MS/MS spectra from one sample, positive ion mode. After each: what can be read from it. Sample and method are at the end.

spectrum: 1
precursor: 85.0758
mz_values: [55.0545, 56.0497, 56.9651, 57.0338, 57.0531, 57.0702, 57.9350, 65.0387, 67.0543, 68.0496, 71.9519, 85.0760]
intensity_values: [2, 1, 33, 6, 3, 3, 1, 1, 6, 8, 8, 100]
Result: Ion formula probably C4H9N2+. Observed at 3.3 min.

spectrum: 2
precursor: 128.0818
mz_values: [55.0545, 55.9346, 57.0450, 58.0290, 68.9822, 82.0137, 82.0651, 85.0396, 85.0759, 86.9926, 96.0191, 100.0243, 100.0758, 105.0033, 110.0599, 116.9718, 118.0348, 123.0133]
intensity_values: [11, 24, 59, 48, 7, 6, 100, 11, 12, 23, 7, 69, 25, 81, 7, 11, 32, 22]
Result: Ion formula probably C5H10N3O+. Observed at 3.3 min.

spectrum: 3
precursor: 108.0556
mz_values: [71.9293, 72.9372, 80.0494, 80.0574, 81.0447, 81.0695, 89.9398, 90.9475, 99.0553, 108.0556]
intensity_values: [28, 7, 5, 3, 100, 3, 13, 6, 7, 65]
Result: C5H6N3+; most likely C5H5N3 as [M+H]+. No structure assigned. Observed at 3.3 min.
Peak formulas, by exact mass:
  81.0447 = C4H5N2+ loss of HCN
  108.0556 = C5H6N3+ precursor
Structure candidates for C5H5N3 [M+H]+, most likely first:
  2-(1H-pyrazol-5-yl)acetonitrile, N#CCc1ccn[nH]1: 7%
  2-(1H-imidazol-5-yl)acetonitrile, N#CCc1cnc[nH]1: 7%
  something else: 86%

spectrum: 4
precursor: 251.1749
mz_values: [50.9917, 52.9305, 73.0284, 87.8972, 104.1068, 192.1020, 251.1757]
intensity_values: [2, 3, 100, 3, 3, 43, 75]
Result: Ion formula probably C14H23N2O2+. Observed at 3.3 min.
Peak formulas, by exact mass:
  73.0284 = C3H5O2+
  192.1020 = C11H14NO2+ loss of C3H9N
  251.1757 = C14H23N2O2+ precursor

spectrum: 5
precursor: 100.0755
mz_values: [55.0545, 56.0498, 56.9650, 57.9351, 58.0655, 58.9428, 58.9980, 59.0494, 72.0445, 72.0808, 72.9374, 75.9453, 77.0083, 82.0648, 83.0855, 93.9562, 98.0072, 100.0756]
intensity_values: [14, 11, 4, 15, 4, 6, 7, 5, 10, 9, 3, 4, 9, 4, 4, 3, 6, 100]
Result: Ion formula C5H10NO+; adduct and structure open. Observed at 3.3 min.

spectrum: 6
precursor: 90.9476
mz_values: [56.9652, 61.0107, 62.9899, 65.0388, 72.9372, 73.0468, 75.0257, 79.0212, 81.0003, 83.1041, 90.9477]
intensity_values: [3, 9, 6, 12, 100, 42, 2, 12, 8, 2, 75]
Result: Losses from the precursor: H2O to 72.9372. Observed at 3.3 min.

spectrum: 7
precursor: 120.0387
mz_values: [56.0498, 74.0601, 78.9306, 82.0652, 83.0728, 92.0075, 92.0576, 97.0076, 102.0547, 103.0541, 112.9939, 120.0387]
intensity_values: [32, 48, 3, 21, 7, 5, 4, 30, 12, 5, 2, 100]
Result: Losses from the precursor: C2H4 to 92.0075. Observed at 3.3 min.

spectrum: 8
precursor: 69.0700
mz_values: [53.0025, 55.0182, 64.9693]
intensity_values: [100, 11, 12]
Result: Ion formula probably C5H9+. This scan alone may not settle the call. Observed at 3.4 min.

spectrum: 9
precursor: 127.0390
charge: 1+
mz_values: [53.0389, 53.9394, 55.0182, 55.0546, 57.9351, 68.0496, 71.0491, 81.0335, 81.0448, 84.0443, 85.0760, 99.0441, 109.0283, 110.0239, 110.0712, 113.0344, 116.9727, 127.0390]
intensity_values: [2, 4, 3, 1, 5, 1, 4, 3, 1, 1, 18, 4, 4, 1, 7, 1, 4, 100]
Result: Ion formula C6H7O3+; adduct and structure open. Observed at 3.4 min.

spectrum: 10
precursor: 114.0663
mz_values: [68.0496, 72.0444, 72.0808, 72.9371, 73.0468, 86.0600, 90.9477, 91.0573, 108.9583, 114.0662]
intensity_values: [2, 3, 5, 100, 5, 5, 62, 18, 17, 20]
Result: Ion formula C4H8N3O+; adduct and structure open. This scan alone may not settle the call. Some main peaks are unassigned, so the spectrum may be mixed. Observed at 3.4 min.

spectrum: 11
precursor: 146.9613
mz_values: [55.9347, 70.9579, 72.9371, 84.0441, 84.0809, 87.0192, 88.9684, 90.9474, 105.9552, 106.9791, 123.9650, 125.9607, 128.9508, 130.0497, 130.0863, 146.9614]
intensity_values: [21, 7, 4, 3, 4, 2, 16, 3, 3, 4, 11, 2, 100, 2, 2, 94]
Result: Likely inorganic or metal-containing ion. Observed at 3.4 min.

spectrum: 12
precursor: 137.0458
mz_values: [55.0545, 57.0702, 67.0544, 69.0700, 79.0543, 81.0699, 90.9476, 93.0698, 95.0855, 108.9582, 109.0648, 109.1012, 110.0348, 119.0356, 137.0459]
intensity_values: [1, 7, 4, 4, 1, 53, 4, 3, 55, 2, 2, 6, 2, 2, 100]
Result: C5H5N4O+; most likely C5H4N4O as [M+H]+. No structure assigned. Observed at 3.4 min.

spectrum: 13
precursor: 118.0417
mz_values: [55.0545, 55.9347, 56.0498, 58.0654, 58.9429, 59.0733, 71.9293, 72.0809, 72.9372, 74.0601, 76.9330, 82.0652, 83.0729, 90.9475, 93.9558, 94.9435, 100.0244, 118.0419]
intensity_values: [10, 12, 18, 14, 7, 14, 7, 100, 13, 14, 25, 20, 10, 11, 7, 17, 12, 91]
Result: Losses from the precursor: HCl to 82.0652. Small ions: 82.0652 C5H8N+, 58.0654 C3H8N+, 56.0498 C3H6N+, 55.0545 C4H7+. Observed at 3.4 min.

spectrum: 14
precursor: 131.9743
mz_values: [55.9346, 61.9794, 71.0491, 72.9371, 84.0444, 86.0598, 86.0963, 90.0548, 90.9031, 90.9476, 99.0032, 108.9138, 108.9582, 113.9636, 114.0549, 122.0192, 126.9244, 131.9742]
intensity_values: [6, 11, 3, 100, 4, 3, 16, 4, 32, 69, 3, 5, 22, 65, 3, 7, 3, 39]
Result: Likely iron adduct ion: FeC2H6NO2+. Observed at 3.5 min.

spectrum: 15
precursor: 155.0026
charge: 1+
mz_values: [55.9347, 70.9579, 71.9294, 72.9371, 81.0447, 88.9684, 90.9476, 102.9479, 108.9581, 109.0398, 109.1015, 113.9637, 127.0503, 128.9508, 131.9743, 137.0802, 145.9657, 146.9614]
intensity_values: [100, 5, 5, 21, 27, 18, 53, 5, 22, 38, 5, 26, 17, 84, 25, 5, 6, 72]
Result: Likely inorganic or metal-containing ion. Observed at 3.5 min.

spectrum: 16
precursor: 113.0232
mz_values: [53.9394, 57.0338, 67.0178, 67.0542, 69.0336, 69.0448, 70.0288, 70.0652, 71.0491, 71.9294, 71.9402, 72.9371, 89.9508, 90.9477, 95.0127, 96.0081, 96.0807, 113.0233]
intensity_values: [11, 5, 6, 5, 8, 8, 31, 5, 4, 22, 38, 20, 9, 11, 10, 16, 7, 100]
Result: Losses from the precursor: H2O to 95.0127, CO2 to 69.0336, CH2O2 to 67.0178. Small ions: 95.0127 C5H3O2+, 69.0336 C4H5O+, 67.0178 C4H3O+, 57.0338 C3H5O+. Observed at 3.5 min.

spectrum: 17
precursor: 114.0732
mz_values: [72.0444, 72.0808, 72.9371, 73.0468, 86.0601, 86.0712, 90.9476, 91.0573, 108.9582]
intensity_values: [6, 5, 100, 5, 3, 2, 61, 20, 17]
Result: No confident match or formula. Observed at 3.5 min.

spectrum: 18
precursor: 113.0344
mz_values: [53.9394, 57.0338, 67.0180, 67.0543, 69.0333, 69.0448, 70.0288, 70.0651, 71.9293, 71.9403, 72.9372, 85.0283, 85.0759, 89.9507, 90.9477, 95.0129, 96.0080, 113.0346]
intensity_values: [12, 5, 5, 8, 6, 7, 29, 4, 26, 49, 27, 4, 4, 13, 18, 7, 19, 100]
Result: C4H5N2O2+; most likely C4H4N2O2 as [M+H]+. No structure assigned. Observed at 3.5 min.

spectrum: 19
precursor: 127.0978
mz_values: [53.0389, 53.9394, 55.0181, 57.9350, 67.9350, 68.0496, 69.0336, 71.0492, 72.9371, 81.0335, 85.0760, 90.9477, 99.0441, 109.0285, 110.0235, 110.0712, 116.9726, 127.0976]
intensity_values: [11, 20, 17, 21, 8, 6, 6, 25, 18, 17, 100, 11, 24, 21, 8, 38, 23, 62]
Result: C5H11N4+; most likely C5H10N4 as [M+H]+. No structure assigned. Observed at 3.5 min.

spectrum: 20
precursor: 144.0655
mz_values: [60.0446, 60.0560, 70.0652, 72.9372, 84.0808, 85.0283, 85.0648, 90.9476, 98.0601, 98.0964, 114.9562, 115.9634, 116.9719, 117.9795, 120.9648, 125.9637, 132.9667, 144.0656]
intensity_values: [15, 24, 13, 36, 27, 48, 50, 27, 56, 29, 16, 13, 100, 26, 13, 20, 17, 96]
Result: Ion formula C6H10NO3+; adduct and structure open. This scan alone may not settle the call. Observed at 3.6 min.

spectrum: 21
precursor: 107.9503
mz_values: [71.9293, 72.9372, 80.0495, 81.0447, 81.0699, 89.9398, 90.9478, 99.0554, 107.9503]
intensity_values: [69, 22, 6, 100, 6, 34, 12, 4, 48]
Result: Likely inorganic or metal-containing ion. Observed at 3.6 min.

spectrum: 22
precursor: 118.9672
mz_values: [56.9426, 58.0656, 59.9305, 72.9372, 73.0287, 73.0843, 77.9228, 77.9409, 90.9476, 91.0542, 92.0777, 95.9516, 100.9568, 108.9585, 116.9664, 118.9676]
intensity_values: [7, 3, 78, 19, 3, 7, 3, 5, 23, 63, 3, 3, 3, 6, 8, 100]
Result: Likely inorganic or metal-containing ion. Observed at 3.6 min.

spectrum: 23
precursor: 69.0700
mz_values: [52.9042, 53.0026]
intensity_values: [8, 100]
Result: Ion formula probably C5H9+. This scan alone may not settle the call. Observed at 3.6 min.

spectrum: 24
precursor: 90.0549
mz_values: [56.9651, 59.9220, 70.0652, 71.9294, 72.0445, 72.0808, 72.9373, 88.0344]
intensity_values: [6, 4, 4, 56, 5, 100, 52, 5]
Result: Ion formula probably C3H8NO2+. Some main peaks are unassigned, so the spectrum may be mixed. Observed at 3.6 min.

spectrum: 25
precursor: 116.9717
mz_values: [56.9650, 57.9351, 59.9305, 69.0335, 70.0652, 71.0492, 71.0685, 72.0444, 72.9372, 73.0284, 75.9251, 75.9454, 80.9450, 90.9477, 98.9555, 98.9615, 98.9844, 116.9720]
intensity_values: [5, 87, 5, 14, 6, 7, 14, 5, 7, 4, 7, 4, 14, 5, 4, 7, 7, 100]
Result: Likely inorganic or metal-containing ion. Observed at 3.7 min.

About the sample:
Organism or sample type: Homo sapiens
Preparation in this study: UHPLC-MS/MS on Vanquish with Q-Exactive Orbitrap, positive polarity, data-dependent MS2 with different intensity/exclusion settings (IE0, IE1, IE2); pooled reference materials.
Material: serum
Method: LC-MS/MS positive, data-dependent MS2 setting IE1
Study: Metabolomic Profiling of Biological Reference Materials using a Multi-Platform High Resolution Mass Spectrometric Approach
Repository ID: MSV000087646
